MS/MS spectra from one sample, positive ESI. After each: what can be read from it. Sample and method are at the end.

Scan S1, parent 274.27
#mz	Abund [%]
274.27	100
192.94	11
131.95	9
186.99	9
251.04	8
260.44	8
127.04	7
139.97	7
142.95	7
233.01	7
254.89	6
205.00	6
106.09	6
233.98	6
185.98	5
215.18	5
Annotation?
Tentative composition C16H36NO2+. A better scan would help confirm this. RT 6.6 min.

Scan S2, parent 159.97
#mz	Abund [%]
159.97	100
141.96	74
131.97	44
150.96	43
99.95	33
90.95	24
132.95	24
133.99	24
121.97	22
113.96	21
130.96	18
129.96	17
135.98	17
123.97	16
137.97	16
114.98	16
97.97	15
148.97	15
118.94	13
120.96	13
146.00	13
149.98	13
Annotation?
Tentative composition C4H2NO4S+. The call may need more than this one scan. RT 13.2 min.

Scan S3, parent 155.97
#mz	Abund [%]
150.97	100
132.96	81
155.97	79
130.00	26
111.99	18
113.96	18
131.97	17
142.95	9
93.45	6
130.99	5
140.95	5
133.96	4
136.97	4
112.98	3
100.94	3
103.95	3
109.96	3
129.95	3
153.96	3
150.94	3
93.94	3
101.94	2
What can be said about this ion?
Likely inorganic or metal-containing ion. A better scan would help confirm this. Estimated probability 0.70. RT 13.3 min.

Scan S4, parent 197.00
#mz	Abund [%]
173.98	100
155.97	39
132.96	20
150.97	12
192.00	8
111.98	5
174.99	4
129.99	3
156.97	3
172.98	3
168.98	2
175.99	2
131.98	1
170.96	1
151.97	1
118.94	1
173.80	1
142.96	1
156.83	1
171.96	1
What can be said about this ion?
Likely inorganic or metal-containing ion. A better scan would help confirm this. Estimated probability 0.69. RT 13.3 min.

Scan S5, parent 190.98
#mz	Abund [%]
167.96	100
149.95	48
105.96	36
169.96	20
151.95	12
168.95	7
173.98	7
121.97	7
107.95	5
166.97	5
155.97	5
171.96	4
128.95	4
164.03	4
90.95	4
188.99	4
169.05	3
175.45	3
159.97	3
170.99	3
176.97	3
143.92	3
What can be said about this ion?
Likely inorganic or metal-containing ion. A better scan would help confirm this. Estimated probability 0.72. RT 13.4 min.

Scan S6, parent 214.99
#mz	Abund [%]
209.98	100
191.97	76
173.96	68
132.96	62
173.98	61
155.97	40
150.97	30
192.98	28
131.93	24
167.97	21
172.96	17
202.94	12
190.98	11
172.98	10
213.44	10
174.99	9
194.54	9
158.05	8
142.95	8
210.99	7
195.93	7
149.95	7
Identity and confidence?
Likely inorganic or metal-containing ion. A better scan would help confirm this. Estimated probability 0.75. RT 13.4 min.

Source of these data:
Mass spectrometer: maXis 4G
Run details: run type: blank
Project: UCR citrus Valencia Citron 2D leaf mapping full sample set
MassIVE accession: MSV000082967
